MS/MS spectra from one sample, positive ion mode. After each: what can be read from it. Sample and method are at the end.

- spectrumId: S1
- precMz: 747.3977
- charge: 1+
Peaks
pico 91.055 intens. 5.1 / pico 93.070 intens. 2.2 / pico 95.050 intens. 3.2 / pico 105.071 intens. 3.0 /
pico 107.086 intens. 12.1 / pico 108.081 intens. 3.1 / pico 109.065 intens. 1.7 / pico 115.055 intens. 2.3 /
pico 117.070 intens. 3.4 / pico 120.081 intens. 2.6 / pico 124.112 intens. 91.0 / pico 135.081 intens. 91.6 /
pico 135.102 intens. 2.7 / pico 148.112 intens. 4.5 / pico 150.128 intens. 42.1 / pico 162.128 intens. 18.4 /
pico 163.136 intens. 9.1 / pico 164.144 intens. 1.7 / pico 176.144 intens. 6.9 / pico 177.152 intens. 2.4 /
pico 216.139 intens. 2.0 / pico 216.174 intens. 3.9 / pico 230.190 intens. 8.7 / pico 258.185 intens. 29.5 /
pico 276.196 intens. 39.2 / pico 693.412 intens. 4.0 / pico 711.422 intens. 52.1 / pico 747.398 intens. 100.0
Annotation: Fragments with one fitting formula: 162.128 C11H16N+, 150.128 C10H16N+, 135.081 C9H11O+, 124.112 C8H14N+, 107.086 C8H11+, 91.055 C7H7+. No formula scored well. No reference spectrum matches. RT = 454 s

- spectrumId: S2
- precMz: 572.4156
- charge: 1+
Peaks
pico 81.071 intens. 6.7 C6H9+ / pico 93.070 intens. 6.0 C7H9+ / pico 95.050 intens. 4.3 C6H7O+ / pico 95.086 intens. 15.4 C7H11+ /
pico 104.108 intens. 5.6 C5H14NO+ / pico 105.070 intens. 5.3 C8H9+ / pico 107.086 intens. 5.3 C8H11+ / pico 123.081 intens. 7.2 C8H11O+ /
pico 133.102 intens. 5.3 / pico 147.117 intens. 4.3 C11H15+ / pico 156.102 intens. 18.2 C8H14NO2+ / pico 184.073 intens. 8.8 /
pico 210.186 intens. 5.9 C13H24NO+ / pico 238.180 intens. 8.2 C14H24NO2+ / pico 266.212 intens. 4.4 C16H28NO2+ / pico 268.192 intens. 4.3 C15H26NO3+ /
pico 284.222 intens. 23.6 C16H30NO3+ / pico 294.207 intens. 5.0 C17H28NO3+ / pico 312.217 intens. 12.7 / pico 324.254 intens. 5.2 C19H34NO3+ /
pico 444.346 intens. 9.3 / pico 462.360 intens. 10.1 C28H48NO4+ (C3H10O4 lost) / pico 480.368 intens. 4.8 / pico 500.375 intens. 5.8 C31H50NO4+ (H8O4 lost) /
pico 518.385 intens. 26.2 C31H52NO5+ (3 H2O lost) / pico 536.395 intens. 32.8 C31H54NO6+ (2 H2O lost) / pico 554.405 intens. 90.8 / pico 572.417 intens. 100.0 C31H58NO8+ (precursor)
Annotation: Likely formula C31H57NO8 ([M+H]+, ion C31H58NO8+). (p = 0.81). RT = 453 s

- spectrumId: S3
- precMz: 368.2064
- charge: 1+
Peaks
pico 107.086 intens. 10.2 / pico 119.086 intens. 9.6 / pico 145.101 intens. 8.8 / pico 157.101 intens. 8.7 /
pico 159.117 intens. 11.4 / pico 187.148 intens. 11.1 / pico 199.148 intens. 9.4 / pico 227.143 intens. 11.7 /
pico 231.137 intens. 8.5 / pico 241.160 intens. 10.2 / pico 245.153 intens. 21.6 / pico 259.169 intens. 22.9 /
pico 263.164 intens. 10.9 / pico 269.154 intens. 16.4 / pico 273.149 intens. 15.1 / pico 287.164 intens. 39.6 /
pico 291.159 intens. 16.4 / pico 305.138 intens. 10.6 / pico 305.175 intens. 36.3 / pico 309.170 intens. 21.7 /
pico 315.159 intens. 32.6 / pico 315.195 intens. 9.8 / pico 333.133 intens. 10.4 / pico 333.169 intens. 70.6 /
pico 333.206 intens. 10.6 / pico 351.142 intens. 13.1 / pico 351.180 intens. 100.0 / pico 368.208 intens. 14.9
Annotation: Likely formula C19H26O6 ([M+NH4]+, ion C19H30NO6+). RT = 453 s

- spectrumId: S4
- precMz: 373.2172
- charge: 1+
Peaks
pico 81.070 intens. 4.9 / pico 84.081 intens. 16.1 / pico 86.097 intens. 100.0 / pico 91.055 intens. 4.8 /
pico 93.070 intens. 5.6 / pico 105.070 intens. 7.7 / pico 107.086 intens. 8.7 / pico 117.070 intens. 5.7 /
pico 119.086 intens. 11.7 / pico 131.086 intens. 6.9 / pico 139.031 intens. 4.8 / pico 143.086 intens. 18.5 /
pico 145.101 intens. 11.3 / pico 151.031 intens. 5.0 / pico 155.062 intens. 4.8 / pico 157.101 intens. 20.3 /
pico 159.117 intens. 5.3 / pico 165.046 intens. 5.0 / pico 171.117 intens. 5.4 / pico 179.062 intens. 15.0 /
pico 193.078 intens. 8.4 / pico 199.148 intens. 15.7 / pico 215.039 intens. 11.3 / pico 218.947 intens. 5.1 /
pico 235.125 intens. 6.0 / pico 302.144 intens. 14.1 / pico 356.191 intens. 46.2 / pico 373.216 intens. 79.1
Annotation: Fragments with one fitting formula: 157.101 C12H13+, 143.086 C11H11+, 131.086 C10H11+, 119.086 C9H11+, 117.070 C9H9+, 107.086 C8H11+, 105.070 C8H9+, 93.070 C7H9+, 86.097 C5H12N+, 84.081 C5H10N+. Possible markers: 86.097 (leucine or isoleucine immonium), 84.081 (lysine or pipecolate immonium). No formula scored well. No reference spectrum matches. RT = 457 s

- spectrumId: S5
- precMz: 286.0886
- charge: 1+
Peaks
pico 165.023 intens. 1.7 / pico 182.050 intens. 14.9 / pico 194.050 intens. 61.8 / pico 231.070 intens. 1.7 /
pico 248.096 intens. 2.9 / pico 250.112 intens. 100.0 C11H16N5S+ (HCl lost) / pico 286.093 intens. 10.2 C11H17ClN5S+ (precursor)
Annotation: Likely formula C11H16ClN5S ([M+H]+, ion C11H17ClN5S+). (p = 0.74). RT = 459 s

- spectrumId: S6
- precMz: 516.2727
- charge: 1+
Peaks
pico 79.055 intens. 5.5 C6H7+ / pico 81.071 intens. 9.2 C6H9+ / pico 86.097 intens. 26.4 C5H12N+ / pico 91.055 intens. 5.9 C7H7+ /
pico 93.070 intens. 8.8 C7H9+ / pico 95.086 intens. 6.8 C7H11+ / pico 97.065 intens. 6.4 C6H9O+ / pico 99.044 intens. 5.7 C5H7O2+ /
pico 104.107 intens. 95.2 C5H14NO+ / pico 105.070 intens. 8.8 C8H9+ / pico 107.086 intens. 6.5 C8H11+ / pico 109.065 intens. 8.5 C7H9O+ /
pico 117.070 intens. 23.6 C9H9+ / pico 119.086 intens. 8.7 C9H11+ / pico 121.102 intens. 6.0 C9H13+ / pico 125.000 intens. 10.8 C2H6O4P+ /
pico 131.086 intens. 8.6 C10H11+ / pico 133.101 intens. 5.9 / pico 135.081 intens. 9.8 C9H11O+ / pico 145.101 intens. 29.7 /
pico 155.085 intens. 6.0 / pico 157.101 intens. 6.8 C12H13+ / pico 173.096 intens. 29.5 C12H13O+ / pico 184.073 intens. 100.0 C5H15NO4P+ /
pico 191.107 intens. 17.3 C12H15O2+ / pico 481.222 intens. 6.4 / pico 498.258 intens. 11.8 / pico 516.275 intens. 28.0 C25H43NO8P+ (precursor)
Annotation: Tentative composition C25H43NO8P+. (p = 0.56). RT = 452 s

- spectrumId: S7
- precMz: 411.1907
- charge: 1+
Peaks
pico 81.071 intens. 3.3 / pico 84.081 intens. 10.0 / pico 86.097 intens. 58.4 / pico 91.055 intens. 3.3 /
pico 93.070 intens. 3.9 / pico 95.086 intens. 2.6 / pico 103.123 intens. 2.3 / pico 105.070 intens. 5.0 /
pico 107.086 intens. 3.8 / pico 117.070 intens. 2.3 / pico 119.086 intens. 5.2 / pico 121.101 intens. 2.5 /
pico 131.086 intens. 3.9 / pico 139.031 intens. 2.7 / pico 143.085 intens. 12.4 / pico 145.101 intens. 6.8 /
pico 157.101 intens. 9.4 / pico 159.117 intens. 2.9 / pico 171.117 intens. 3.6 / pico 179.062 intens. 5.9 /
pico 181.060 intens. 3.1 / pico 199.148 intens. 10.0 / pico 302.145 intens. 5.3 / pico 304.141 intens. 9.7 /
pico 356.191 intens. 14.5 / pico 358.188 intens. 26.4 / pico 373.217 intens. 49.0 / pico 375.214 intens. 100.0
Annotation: Losses from the precursor: HCl to 375.214. Fragments with one fitting formula: 119.086 C9H11+, 105.070 C8H9+, 86.097 C5H12N+, 84.081 C5H10N+. Possible markers: 86.097 (leucine or isoleucine immonium). No formula scored well. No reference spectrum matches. RT = 457 s

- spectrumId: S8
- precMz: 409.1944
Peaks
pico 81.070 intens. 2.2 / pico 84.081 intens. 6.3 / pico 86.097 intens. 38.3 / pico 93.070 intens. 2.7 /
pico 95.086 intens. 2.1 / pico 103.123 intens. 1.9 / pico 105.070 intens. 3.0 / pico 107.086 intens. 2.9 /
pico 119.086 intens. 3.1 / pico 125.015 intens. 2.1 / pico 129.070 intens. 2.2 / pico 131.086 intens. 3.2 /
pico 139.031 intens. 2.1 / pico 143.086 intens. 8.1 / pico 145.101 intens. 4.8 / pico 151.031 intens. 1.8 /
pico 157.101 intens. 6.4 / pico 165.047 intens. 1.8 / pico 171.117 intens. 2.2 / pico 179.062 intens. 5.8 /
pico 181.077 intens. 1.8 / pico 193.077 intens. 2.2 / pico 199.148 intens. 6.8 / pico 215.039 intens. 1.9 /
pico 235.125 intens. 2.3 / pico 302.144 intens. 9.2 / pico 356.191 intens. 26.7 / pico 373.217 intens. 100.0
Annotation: Fragments with one fitting formula: 157.101 C12H13+, 143.086 C11H11+, 86.097 C5H12N+, 84.081 C5H10N+. Possible markers: 86.097 (leucine or isoleucine immonium). No formula scored well. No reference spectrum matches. RT = 458 s

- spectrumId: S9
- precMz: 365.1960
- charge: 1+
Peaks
pico 81.071 intens. 34.3 C6H9+ / pico 93.070 intens. 32.7 C7H9+ / pico 95.086 intens. 35.5 C7H11+ / pico 107.086 intens. 46.0 C8H11+ /
pico 119.086 intens. 32.8 C9H11+ / pico 121.101 intens. 37.4 C9H13+ / pico 133.101 intens. 38.6 / pico 145.101 intens. 39.1 /
pico 149.096 intens. 37.7 C10H13O+ / pico 157.101 intens. 41.7 C12H13+ / pico 159.117 intens. 32.4 C12H15+ / pico 161.096 intens. 32.6 C11H13O+ /
pico 171.117 intens. 40.7 C13H15+ (C7H14O6 lost) / pico 173.133 intens. 34.9 C13H17+ (C7H12O6 lost) / pico 241.158 intens. 32.8 / pico 255.173 intens. 32.1 /
pico 259.169 intens. 45.1 / pico 277.179 intens. 43.5 / pico 283.169 intens. 69.2 C19H23O2+ (CH6O4 lost) / pico 287.164 intens. 39.9 C18H23O3+ (C2H6O3 lost) /
pico 301.180 intens. 92.3 C19H25O3+ (CH2O2 + H2O lost) / pico 305.175 intens. 32.3 C18H25O4+ (C2H4O2 lost) / pico 319.191 intens. 37.1 C19H27O4+ (CH2O2 lost) / pico 329.175 intens. 84.8 C20H25O4+ (2 H2O lost) /
pico 330.178 intens. 46.8 / pico 347.185 intens. 100.0 C20H27O5+ (H2O lost) / pico 348.188 intens. 48.6 / pico 365.197 intens. 54.9 C20H29O6+ (precursor)
Annotation: Likely formula C20H28O6 ([M+H]+, ion C20H29O6+). (p = 0.82). RT = 458 s

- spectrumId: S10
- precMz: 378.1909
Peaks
pico 81.071 intens. 10.5 C6H9+ / pico 95.086 intens. 11.3 C7H11+ / pico 107.086 intens. 12.5 C8H11+ / pico 157.101 intens. 13.2 C12H13+ /
pico 161.096 intens. 10.3 C11H13O+ / pico 169.102 intens. 10.6 C13H13+ / pico 171.117 intens. 13.4 C13H15+ / pico 209.133 intens. 10.1 C16H17+ (C4H11NO6 lost) /
pico 215.109 intens. 10.2 / pico 229.122 intens. 10.2 / pico 253.159 intens. 12.2 C18H21O+ (C2H7NO5 lost) / pico 255.138 intens. 18.5 C17H19O2+ (C3H9NO4 lost) /
pico 269.154 intens. 30.5 C18H21O2+ (C2H7NO4 lost) / pico 271.170 intens. 13.4 C18H23O2+ (C2H5NO4 lost) / pico 279.139 intens. 11.8 C19H19O2+ (CH9NO4 lost) / pico 283.134 intens. 12.9 C18H19O3+ (C2H9NO3 lost) /
pico 297.149 intens. 46.0 C19H21O3+ (CH7NO3 lost) / pico 297.185 intens. 16.6 / pico 301.144 intens. 16.3 C18H21O4+ (C2H7NO2 lost) / pico 315.159 intens. 63.0 /
pico 325.143 intens. 22.8 / pico 325.181 intens. 15.5 / pico 343.154 intens. 78.3 C20H23O5+ (H2O + NH3 lost) / pico 343.192 intens. 30.0 /
pico 360.186 intens. 11.4 / pico 361.164 intens. 100.0 / pico 361.202 intens. 20.6 / pico 378.193 intens. 31.6 C20H28NO6+ (precursor)
Annotation: Likely formula C20H24O6 ([M+NH4]+, ion C20H28NO6+). (p = 0.98). RT = 444 s

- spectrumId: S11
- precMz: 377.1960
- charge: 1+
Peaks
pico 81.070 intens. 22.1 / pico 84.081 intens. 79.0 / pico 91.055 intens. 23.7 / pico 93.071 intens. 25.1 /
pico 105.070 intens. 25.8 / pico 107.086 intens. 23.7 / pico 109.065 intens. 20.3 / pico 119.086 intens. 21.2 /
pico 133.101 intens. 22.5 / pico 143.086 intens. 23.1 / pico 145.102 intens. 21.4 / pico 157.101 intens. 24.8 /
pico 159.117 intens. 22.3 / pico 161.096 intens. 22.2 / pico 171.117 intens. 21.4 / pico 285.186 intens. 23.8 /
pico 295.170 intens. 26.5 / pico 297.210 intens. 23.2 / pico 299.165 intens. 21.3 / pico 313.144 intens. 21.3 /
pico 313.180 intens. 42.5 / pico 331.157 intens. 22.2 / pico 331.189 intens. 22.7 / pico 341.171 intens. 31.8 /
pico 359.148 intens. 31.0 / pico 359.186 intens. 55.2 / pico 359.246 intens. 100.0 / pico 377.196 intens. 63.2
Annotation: Losses from the precursor: H2O to 359.186, CH2O2 + H2O to 313.180. Fragments with one fitting formula: 171.117 C13H15+, 161.096 C11H13O+, 157.101 C12H13+, 143.086 C11H11+, 119.086 C9H11+, 109.065 C7H9O+, 107.086 C8H11+, 105.070 C8H9+, 93.071 C7H9+, 91.055 C7H7+, 84.081 C5H10N+, 81.070 C6H9+. Possible markers: 91.055 (benzyl or tropylium), 84.081 (lysine or pipecolate immonium). No formula scored well. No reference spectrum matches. RT = 451 s

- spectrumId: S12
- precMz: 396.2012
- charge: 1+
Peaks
pico 95.086 intens. 19.6 C7H11+ / pico 107.086 intens. 17.5 C8H11+ / pico 119.085 intens. 15.6 C9H11+ / pico 121.101 intens. 16.0 C9H13+ /
pico 133.101 intens. 18.9 / pico 171.117 intens. 18.6 C13H15+ / pico 217.122 intens. 16.9 / pico 227.142 intens. 15.5 /
pico 255.139 intens. 19.2 C17H19O2+ (C3H11NO5 lost) / pico 259.132 intens. 15.6 / pico 269.154 intens. 25.4 C18H21O2+ (C2H9NO5 lost) / pico 271.170 intens. 15.6 C18H23O2+ (C2H7NO5 lost) /
pico 273.149 intens. 22.6 C17H21O3+ (C3H9NO4 lost) / pico 287.165 intens. 24.6 C18H23O3+ (C2H7NO4 lost) / pico 297.149 intens. 31.3 C19H21O3+ (CH9NO4 lost) / pico 297.185 intens. 16.9 /
pico 301.143 intens. 22.5 C18H21O4+ (C2H9NO3 lost) / pico 315.159 intens. 56.8 C19H23O4+ (CH7NO3 lost) / pico 315.196 intens. 27.3 / pico 319.154 intens. 37.8 C18H23O5+ (C2H7NO2 lost) /
pico 333.170 intens. 67.8 / pico 333.206 intens. 15.8 / pico 343.154 intens. 44.3 / pico 343.191 intens. 28.9 /
pico 361.164 intens. 100.0 / pico 361.202 intens. 44.5 / pico 379.175 intens. 83.5 / pico 379.214 intens. 21.1
Annotation: Likely formula C20H26O7 ([M+NH4]+, ion C20H30NO7+). (p = 0.99). RT = 450 s

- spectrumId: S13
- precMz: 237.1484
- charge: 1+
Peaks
pico 93.070 intens. 11.0 C7H9+ (C7H12O3 lost) / pico 95.086 intens. 9.1 C7H11+ (C7H10O3 lost) / pico 107.086 intens. 24.8 C8H11+ (C6H10O3 lost) / pico 109.101 intens. 10.7 C8H13+ (C6H8O3 lost) /
pico 119.086 intens. 10.2 C9H11+ (C5H10O3 lost) / pico 121.101 intens. 15.2 C9H13+ (C5H8O3 lost) / pico 131.086 intens. 13.7 C10H11+ (C4H10O3 lost) / pico 133.101 intens. 10.9 /
pico 135.081 intens. 33.4 C9H11O+ (C5H10O2 lost) / pico 135.117 intens. 13.4 C10H15+ (C4H6O3 lost) / pico 145.101 intens. 13.9 / pico 147.117 intens. 8.5 C11H15+ (C3H6O3 lost) /
pico 149.096 intens. 16.3 C10H13O+ (C4H8O2 lost) / pico 149.133 intens. 12.4 C11H17+ (C3H4O3 lost) / pico 159.117 intens. 18.1 C12H15+ (C2H6O3 lost) / pico 163.112 intens. 15.1 C11H15O+ (C3H6O2 lost) /
pico 163.148 intens. 11.6 C12H19+ (C2H2O3 lost) / pico 173.133 intens. 26.8 C13H17+ (CH2O2 + H2O lost) / pico 175.112 intens. 8.5 C12H15O+ (C2H6O2 lost) / pico 177.091 intens. 19.6 C11H13O2+ (C3H8O lost) /
pico 177.127 intens. 16.8 C12H17O+ (C2H4O2 lost) / pico 191.107 intens. 18.8 C12H15O2+ (C2H6O lost) / pico 191.143 intens. 60.3 C13H19O+ (CH2O2 lost) / pico 201.127 intens. 14.5 C14H17O+ (2 H2O lost) /
pico 209.045 intens. 10.5 / pico 219.065 intens. 27.0 / pico 219.138 intens. 59.0 C14H19O2+ (H2O lost) / pico 237.148 intens. 100.0 C14H21O3+ (precursor)
Annotation: Likely formula C14H20O3 ([M+H]+, ion C14H21O3+). (p = 0.80). RT = 448 s

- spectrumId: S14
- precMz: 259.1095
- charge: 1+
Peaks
pico 79.055 intens. 8.0 C6H7+ (C8H13KO2 lost) / pico 83.050 intens. 7.5 C5H7O+ (C9H13KO lost) / pico 93.070 intens. 22.5 C7H9+ (C7H11KO2 lost) / pico 95.086 intens. 16.0 C7H11+ (C7H9KO2 lost) /
pico 99.045 intens. 12.1 C5H7O2+ (C9H13K lost) / pico 105.070 intens. 11.0 C8H9+ (C6H11KO2 lost) / pico 107.086 intens. 100.0 C8H11+ (C6H9KO2 lost) / pico 109.102 intens. 8.1 C8H13+ (C6H7KO2 lost) /
pico 111.081 intens. 49.1 C7H11O+ (C7H9KO lost) / pico 113.060 intens. 14.4 C6H9O2+ (C8H11K lost) / pico 119.086 intens. 16.5 C9H11+ (C5H9KO2 lost) / pico 121.101 intens. 24.8 C9H13+ (C5H7KO2 lost) /
pico 123.081 intens. 20.5 C8H11O+ (C6H9KO lost) / pico 125.096 intens. 57.8 C8H13O+ (C6H7KO lost) / pico 135.117 intens. 12.6 C10H15+ (C4H5KO2 lost) / pico 137.096 intens. 14.2 C9H13O+ (C5H7KO lost) /
pico 139.075 intens. 50.6 C8H11O2+ (C6H9K lost) / pico 145.101 intens. 34.1 / pico 147.080 intens. 14.8 C10H11O+ (C4H9KO lost) / pico 159.117 intens. 14.9 C12H15+ (C2H5KO2 lost) /
pico 163.112 intens. 61.4 C11H15O+ (C3H5KO lost) / pico 165.091 intens. 37.2 C10H13O2+ (C4H7K lost) / pico 181.122 intens. 23.8 C11H17O2+ (C3H3K lost) / pico 187.112 intens. 14.8 C13H15O+ (CH5KO lost) /
pico 205.122 intens. 36.8 C13H17O2+ (CH3K lost) / pico 213.127 intens. 7.8 / pico 223.132 intens. 10.4 / pico 259.110 intens. 88.8 C14H20KO2+ (precursor)
Annotation: Tentative composition C14H20KO2+. Another ion of the same compound would help confirm this. (p = 0.65). RT = 451 s

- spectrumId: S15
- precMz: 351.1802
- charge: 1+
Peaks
pico 93.070 intens. 30.8 C7H9+ / pico 95.086 intens. 34.6 C7H11+ / pico 107.086 intens. 46.4 C8H11+ / pico 119.086 intens. 43.7 C9H11+ /
pico 121.101 intens. 34.8 C9H13+ / pico 133.101 intens. 39.5 / pico 145.101 intens. 37.9 / pico 157.101 intens. 36.5 C12H13+ (C7H14O6 lost) /
pico 159.117 intens. 33.5 C12H15+ (C7H12O6 lost) / pico 161.096 intens. 29.8 C11H13O+ (C8H14O5 lost) / pico 171.117 intens. 36.7 C13H15+ (C6H12O6 lost) / pico 173.133 intens. 29.3 C13H17+ (C6H10O6 lost) /
pico 175.112 intens. 29.6 C12H15O+ (C7H12O5 lost) / pico 199.148 intens. 32.0 C15H19+ (C4H8O6 lost) / pico 227.143 intens. 31.9 C16H19O+ (C3H8O5 lost) / pico 231.138 intens. 31.6 /
pico 241.159 intens. 36.2 C17H21O+ (C2H6O5 lost) / pico 245.154 intens. 38.6 C16H21O2+ (C3H6O4 lost) / pico 259.169 intens. 35.1 / pico 269.154 intens. 51.8 C18H21O2+ (CH6O4 lost) /
pico 273.149 intens. 35.7 C17H21O3+ (C2H6O3 lost) / pico 287.164 intens. 100.0 C18H23O3+ (CH2O2 + H2O lost) / pico 305.175 intens. 47.0 / pico 315.159 intens. 69.1 C19H23O4+ (2 H2O lost) /
pico 316.163 intens. 40.5 / pico 333.170 intens. 90.5 C19H25O5+ (H2O lost) / pico 334.172 intens. 39.8 / pico 351.181 intens. 61.9 C19H27O6+ (precursor)
Annotation: Likely formula C19H26O6 ([M+H]+, ion C19H27O6+). (p = 0.86). RT = 446 s

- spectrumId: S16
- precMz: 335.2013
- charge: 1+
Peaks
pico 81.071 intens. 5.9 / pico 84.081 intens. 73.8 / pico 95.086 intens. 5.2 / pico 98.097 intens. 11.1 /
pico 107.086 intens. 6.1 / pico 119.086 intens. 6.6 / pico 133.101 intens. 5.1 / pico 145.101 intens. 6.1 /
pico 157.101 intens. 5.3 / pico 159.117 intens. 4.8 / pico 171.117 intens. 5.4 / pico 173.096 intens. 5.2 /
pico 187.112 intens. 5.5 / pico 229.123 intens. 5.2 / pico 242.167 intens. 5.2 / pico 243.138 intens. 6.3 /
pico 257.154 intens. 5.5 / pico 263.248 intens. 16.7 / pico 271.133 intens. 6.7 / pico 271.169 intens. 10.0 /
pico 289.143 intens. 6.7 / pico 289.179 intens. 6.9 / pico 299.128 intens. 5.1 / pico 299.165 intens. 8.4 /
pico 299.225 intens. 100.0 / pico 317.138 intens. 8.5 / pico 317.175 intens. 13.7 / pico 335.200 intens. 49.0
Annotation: Losses from the precursor: HCl to 299.225. Fragments with one fitting formula: 119.086 C9H11+, 107.086 C8H11+, 98.097 C6H12N+, 95.086 C7H11+, 84.081 C5H10N+, 81.071 C6H9+. Possible markers: 84.081 (lysine or pipecolate immonium). No formula scored well. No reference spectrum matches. RT = 445 s

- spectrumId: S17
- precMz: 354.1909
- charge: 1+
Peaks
pico 95.086 intens. 14.4 C7H11+ / pico 107.086 intens. 12.8 C8H11+ / pico 119.086 intens. 14.0 C9H11+ / pico 121.101 intens. 12.8 C9H13+ /
pico 133.101 intens. 13.4 / pico 145.101 intens. 14.9 / pico 157.101 intens. 13.7 C12H13+ (C6H15NO6 lost) / pico 159.117 intens. 14.9 C12H15+ (C6H13NO6 lost) /
pico 173.096 intens. 15.7 C12H13O+ (C6H15NO5 lost) / pico 173.133 intens. 13.3 C13H17+ (C5H11NO6 lost) / pico 175.112 intens. 13.2 C12H15O+ (C6H13NO5 lost) / pico 185.132 intens. 18.9 C14H17+ (C4H11NO6 lost) /
pico 217.123 intens. 15.4 C14H17O2+ (C4H11NO4 lost) / pico 227.143 intens. 18.4 C16H19O+ (C2H9NO5 lost) / pico 231.138 intens. 24.1 C15H19O2+ (C3H9NO4 lost) / pico 245.154 intens. 36.6 C16H21O2+ (C2H7NO4 lost) /
pico 255.138 intens. 16.1 C17H19O2+ (CH9NO4 lost) / pico 259.133 intens. 19.6 C16H19O3+ (C2H9NO3 lost) / pico 273.148 intens. 49.9 / pico 273.184 intens. 19.5 /
pico 277.144 intens. 17.1 C16H21O4+ (C2H7NO2 lost) / pico 291.159 intens. 70.4 C17H23O4+ (CH5NO2 lost) / pico 301.143 intens. 39.8 / pico 301.180 intens. 46.2 /
pico 319.154 intens. 100.0 / pico 319.190 intens. 48.9 / pico 337.164 intens. 76.4 / pico 337.200 intens. 29.2
Annotation: Likely formula C18H24O6 ([M+NH4]+, ion C18H28NO6+). (p = 0.96). RT = 450 s

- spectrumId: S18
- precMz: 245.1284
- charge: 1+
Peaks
pico 105.071 intens. 6.1 C8H9+ (C6H8N2O2 lost) / pico 107.086 intens. 5.4 C8H11+ (C6H6N2O2 lost) / pico 119.086 intens. 6.7 C9H11+ (C5H6N2O2 lost) / pico 121.102 intens. 5.2 C9H13+ (C5H4N2O2 lost) /
pico 131.086 intens. 4.8 C10H11+ (C4H6N2O2 lost) / pico 135.081 intens. 4.8 C9H11O+ (C5H6N2O lost) / pico 143.086 intens. 9.4 C11H11+ (C3H6N2O2 lost) / pico 145.101 intens. 7.8 /
pico 157.101 intens. 13.4 C12H13+ (C2H4N2O2 lost) / pico 159.118 intens. 7.2 C12H15+ (C2H2N2O2 lost) / pico 161.096 intens. 7.6 C11H13O+ (C3H4N2O lost) / pico 171.117 intens. 10.9 C13H15+ (CH2N2O2 lost) /
pico 173.096 intens. 5.8 C12H13O+ (C2H4N2O lost) / pico 173.133 intens. 5.5 C13H17+ (CN2O2 lost) / pico 175.112 intens. 5.2 C12H15O+ (C2H2N2O lost) / pico 185.096 intens. 8.6 C13H13O+ (CH4N2O lost) /
pico 185.132 intens. 10.8 / pico 189.092 intens. 5.4 C12H13O2+ (C2H4N2 lost) / pico 199.112 intens. 14.9 / pico 199.148 intens. 10.1 /
pico 203.105 intens. 8.5 / pico 203.122 intens. 19.7 / pico 217.122 intens. 4.8 / pico 227.069 intens. 7.1 /
pico 227.106 intens. 18.2 / pico 227.143 intens. 11.2 / pico 227.183 intens. 7.6 / pico 245.128 intens. 100.0 C14H17N2O2+ (precursor)
Annotation: Tentative composition C14H17N2O2+. (p = 0.75). RT = 446 s

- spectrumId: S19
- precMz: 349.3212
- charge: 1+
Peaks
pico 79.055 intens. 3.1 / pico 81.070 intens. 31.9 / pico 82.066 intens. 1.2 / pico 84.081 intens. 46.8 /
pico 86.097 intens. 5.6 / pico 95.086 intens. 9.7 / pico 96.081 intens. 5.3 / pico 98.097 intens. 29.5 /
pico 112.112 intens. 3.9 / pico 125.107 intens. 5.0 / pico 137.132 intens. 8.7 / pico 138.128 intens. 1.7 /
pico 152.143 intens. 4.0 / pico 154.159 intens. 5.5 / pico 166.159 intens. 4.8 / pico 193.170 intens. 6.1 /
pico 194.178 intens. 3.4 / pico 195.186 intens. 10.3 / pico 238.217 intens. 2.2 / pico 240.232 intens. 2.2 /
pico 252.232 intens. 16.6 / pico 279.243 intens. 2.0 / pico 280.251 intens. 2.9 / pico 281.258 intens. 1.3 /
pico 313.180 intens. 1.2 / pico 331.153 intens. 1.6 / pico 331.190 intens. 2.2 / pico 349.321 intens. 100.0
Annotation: Candidate ion formulas, none certain: C22H41N2O+ (60% of fragment height). Top candidate: [M+H]+ of C22H40N2O. Under C22H41N2O+: fragment formulas: 240.232 C15H30NO+, 238.217 C15H28NO+, 195.186 C12H23N2+, 193.170 C12H21N2+, 166.159 C11H20N+, 154.159 C10H20N+, 152.143 C10H18N+, 137.132 C10H17+, 125.107 C7H13N2+, 112.112 C7H14N+, 98.097 C6H12N+, 96.081 C6H10N+, 95.086 C7H11+, 86.097 C5H12N+, 84.081 C5H10N+, 81.070 C6H9+, 79.055 C6H7+. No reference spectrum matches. RT = 453 s

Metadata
Source given for the study: environmental samples
Instrument: Q Exactive
Preparation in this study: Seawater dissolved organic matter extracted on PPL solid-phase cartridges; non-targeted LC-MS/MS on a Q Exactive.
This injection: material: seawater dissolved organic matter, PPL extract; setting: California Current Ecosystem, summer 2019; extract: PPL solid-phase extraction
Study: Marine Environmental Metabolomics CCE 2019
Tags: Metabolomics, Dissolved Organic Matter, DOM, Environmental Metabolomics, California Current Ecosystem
